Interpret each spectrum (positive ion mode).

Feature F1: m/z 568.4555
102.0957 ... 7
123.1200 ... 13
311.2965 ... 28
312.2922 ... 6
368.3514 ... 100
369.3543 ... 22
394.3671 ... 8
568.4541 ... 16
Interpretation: Tentative composition C33H62NO6+. A better scan would help confirm this. Eluted at 7.4 min.

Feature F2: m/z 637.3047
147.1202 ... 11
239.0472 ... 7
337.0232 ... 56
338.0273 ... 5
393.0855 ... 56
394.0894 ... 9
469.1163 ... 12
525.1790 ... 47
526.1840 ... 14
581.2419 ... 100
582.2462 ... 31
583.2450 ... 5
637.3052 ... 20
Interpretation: Tentative composition C33H51O8P2+. This ion alone may not settle the call. Eluted at 7.5 min.

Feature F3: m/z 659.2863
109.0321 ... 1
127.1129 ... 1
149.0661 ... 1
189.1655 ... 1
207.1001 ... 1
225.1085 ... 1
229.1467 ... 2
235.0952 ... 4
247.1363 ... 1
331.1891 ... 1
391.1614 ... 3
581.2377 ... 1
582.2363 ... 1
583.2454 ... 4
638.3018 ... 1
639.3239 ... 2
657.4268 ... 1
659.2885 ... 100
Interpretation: Tentative composition C33H50NaO8P2+. This ion alone may not settle the call. Eluted at 7.5 min.

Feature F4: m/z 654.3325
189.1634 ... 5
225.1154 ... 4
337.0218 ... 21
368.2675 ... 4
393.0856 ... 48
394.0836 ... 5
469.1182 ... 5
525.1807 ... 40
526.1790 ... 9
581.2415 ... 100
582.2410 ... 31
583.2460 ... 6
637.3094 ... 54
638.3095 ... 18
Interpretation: Tentative composition C33H54NO8P2+. A better scan would help confirm this. Eluted at 7.5 min.
Fragment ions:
- 393.0856 C15H23O8P2+
- 394.0836 C14H22NO8P2+
- 469.1182 C21H27O8P2+ (loss of C12H27N)
- 525.1807 C25H35O8P2+ (loss of C8H19N)
- 526.1790 C24H34NO8P2+ (loss of C9H20)
- 582.2410 C28H42NO8P2+ (loss of C5H12)
- 637.3094 C33H51O8P2+ (loss of NH3)

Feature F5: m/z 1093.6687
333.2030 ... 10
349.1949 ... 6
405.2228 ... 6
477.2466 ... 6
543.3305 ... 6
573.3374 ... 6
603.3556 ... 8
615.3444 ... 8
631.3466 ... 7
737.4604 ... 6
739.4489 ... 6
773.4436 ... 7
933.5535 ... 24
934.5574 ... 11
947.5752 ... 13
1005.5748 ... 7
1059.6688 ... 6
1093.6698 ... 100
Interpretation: A weak lead: PI 52:10, C61H99O13P, [M+Na]+. This ion alone may not settle the call. Eluted at 7.6 min.
Fragment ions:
- 947.5752 C52H84O13P+ (loss of C9H15Na)
- 1093.6698 C61H99NaO13P+ (precursor)

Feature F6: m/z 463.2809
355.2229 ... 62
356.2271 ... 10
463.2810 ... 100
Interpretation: Tentative composition C28H40NaO4+. A better scan would help confirm this. Eluted at 7.7 min.

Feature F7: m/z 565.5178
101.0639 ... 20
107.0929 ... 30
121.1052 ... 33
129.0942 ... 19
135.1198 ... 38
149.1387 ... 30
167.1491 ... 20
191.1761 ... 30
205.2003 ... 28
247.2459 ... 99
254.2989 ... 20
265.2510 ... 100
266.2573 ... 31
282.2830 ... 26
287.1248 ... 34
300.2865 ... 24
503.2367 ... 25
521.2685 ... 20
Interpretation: Tentative composition C36H69O4+. Eluted at 7.8 min.

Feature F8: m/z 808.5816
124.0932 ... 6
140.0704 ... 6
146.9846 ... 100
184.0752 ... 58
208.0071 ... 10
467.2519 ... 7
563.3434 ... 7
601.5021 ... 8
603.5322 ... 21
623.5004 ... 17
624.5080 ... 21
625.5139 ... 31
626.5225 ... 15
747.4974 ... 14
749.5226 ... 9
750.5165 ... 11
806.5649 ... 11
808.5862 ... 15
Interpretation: Likely the lipid PC 38:5 (C46H82NO8P, [M+H]+). Eluted at 7.8 min.
Fragment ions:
- 140.0704 C7H10NO2+
- 146.9846 C4H4O4P+
- 184.0752 C5H15NO4P+
- 623.5004 C34H72O7P+ (loss of C12H11NO)
- 808.5862 C46H83NO8P+ (precursor)

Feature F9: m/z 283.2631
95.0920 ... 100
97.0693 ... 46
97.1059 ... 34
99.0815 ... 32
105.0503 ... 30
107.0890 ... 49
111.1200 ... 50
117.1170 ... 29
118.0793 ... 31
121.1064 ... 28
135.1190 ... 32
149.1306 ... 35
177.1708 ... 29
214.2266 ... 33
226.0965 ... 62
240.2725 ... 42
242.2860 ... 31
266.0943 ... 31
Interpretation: Ion formula C18H35O2+; adduct and structure open. Much of the strong signal is not assigned to this ion. Eluted at 7.8 min.

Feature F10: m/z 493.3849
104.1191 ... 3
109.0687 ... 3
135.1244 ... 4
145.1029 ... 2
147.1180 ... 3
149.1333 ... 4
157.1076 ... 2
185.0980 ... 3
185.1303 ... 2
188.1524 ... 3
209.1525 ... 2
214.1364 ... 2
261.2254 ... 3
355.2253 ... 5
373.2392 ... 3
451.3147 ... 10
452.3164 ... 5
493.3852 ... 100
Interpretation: Ion formula C28H54NaO5+; adduct and structure open. This ion alone may not settle the call. Eluted at 7.8 min.

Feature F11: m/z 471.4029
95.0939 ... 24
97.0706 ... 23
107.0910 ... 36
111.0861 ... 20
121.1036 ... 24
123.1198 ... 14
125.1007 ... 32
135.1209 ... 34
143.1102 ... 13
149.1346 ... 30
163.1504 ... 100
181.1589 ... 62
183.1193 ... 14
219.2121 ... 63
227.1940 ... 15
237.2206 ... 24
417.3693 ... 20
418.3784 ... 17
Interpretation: Ion C28H55O5+, likely [M+H]+ of C28H54O5; structure open. Much of the strong signal is not assigned to this ion. Eluted at 7.9 min.

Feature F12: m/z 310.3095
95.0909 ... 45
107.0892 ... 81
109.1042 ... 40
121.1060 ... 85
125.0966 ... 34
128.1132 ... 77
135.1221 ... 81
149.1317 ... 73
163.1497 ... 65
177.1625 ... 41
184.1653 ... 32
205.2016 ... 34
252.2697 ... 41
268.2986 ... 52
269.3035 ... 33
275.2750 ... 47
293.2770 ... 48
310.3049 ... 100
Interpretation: Losses from the precursor: H2O + NH3 to 275.2750. Eluted at 7.9 min.

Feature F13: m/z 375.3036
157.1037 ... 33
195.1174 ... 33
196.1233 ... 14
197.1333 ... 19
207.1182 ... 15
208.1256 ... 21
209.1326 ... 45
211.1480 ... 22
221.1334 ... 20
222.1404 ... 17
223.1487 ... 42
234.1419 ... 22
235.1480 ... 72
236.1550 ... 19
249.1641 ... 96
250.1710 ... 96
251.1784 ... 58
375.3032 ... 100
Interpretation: Candidate ion formulas, none certain: C20H43N2O2S+, score 0.11. Eluted at 7.9 min.

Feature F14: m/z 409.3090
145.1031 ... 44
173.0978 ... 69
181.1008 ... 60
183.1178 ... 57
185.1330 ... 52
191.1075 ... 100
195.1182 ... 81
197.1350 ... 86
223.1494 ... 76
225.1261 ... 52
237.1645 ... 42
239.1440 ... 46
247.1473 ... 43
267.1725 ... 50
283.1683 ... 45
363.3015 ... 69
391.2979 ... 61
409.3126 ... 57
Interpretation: Ion formula C28H41O2+; adduct and structure open. Eluted at 7.9 min.

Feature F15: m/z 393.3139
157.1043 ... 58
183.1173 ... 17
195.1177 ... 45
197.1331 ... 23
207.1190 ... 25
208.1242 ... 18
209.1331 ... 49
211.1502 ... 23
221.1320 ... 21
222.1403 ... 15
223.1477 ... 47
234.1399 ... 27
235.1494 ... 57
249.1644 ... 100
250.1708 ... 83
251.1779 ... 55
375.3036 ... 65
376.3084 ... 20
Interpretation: Tentative composition C28H41O+. This ion alone may not settle the call. Eluted at 8.0 min.

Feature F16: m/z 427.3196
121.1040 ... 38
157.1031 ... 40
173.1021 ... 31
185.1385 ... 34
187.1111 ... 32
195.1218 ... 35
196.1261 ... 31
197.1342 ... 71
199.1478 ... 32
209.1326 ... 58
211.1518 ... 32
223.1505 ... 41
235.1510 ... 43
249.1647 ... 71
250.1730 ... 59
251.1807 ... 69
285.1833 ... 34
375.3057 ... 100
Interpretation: Tentative composition C28H43O3+. Eluted at 8.0 min.

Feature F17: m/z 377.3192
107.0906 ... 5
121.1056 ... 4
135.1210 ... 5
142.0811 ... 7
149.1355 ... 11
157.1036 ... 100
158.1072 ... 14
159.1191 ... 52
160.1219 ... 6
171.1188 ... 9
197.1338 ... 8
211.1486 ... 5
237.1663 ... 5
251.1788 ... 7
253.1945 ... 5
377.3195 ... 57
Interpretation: Ion formula C28H41+; adduct and structure open. A better scan would help confirm this. Much of the strong signal is not assigned to this ion. Eluted at 8.1 min.

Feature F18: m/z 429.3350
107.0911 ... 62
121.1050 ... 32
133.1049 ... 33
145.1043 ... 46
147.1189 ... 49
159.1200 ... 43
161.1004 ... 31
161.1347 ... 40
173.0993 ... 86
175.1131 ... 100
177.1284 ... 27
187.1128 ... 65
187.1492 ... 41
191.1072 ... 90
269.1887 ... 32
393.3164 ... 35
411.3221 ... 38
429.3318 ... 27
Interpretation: Losses from the precursor: 2 H2O to 393.3164. Eluted at 8.1 min.

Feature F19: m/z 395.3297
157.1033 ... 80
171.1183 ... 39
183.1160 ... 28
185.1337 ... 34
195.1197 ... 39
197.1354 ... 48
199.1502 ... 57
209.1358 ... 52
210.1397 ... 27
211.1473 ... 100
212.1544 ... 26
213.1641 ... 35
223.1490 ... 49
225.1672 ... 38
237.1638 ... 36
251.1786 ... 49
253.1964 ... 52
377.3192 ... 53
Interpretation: Tentative composition C28H43O+. This ion alone may not settle the call. Eluted at 8.1 min.

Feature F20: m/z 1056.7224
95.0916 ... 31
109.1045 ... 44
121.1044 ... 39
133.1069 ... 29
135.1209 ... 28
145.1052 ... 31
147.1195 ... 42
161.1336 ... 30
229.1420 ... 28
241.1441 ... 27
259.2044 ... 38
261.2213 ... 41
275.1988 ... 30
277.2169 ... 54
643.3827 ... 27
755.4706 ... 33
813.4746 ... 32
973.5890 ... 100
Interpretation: Fragments with one fitting formula: 161.1336 C12H17+. Eluted at 8.2 min.

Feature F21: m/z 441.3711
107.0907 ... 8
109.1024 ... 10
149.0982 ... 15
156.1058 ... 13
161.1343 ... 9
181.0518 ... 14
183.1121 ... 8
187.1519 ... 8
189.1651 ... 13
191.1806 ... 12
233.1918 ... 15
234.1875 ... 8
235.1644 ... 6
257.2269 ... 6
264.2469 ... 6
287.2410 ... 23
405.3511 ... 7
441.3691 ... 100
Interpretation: Losses from the precursor: 2 H2O to 405.3511. Fragments with one fitting formula: 161.1343 C12H17+, 109.1024 C8H13+. Eluted at 8.2 min.

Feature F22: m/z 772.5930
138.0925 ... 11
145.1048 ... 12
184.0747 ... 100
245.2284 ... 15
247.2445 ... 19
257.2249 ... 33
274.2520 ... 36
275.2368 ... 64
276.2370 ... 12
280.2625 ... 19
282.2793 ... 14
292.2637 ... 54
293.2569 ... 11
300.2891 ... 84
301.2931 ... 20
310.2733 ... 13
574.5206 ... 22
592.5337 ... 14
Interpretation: Losses from the precursor: C6H12O6 to 592.5337. Fragments with one fitting formula: 138.0925 C8H12NO+. Eluted at 8.4 min.

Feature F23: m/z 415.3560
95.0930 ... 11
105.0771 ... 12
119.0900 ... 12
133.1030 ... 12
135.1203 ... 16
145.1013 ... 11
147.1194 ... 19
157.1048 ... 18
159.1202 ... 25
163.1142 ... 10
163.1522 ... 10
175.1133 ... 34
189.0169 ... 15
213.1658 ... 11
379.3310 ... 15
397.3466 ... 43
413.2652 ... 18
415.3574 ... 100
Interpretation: Ion formula C28H47O2+; adduct and structure open. A better scan would help confirm this. Eluted at 8.4 min.

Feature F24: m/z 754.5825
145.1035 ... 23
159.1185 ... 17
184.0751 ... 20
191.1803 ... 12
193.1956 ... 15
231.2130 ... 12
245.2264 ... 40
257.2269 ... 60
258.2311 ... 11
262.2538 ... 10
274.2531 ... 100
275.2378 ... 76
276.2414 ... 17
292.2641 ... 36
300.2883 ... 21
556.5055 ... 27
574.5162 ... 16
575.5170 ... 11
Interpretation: Ion C43H80NO9+, likely [M+H]+ of C43H79NO9; structure open. Likely class: Sphingolipids. Eluted at 8.5 min.
Fragment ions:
- 159.1185 C12H15+
- 184.0751 C9H12O4+•
- 191.1803 C14H23+
- 193.1956 C14H25+
- 231.2130 C17H27+
- 245.2264 C18H29+
- 257.2269 C19H29+
- 262.2538 C18H32N+
- 274.2531 C19H32N+
- 275.2378 C19H31O+
- 292.2641 C19H34NO+

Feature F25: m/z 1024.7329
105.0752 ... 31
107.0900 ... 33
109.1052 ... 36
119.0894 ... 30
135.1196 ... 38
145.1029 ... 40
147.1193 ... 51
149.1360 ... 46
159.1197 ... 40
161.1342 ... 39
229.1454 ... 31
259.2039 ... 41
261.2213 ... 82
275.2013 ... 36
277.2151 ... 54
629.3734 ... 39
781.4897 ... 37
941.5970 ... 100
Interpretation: Fragments with one fitting formula: 161.1342 C12H17+, 145.1029 C11H13+. Eluted at 8.6 min.

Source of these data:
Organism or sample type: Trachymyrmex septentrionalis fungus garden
Mass spectrometer: maXis
This injection: treatment: PBS control; time: day 2; material: fungus garden; extract: dichloromethane:methanol 2:1
Dataset: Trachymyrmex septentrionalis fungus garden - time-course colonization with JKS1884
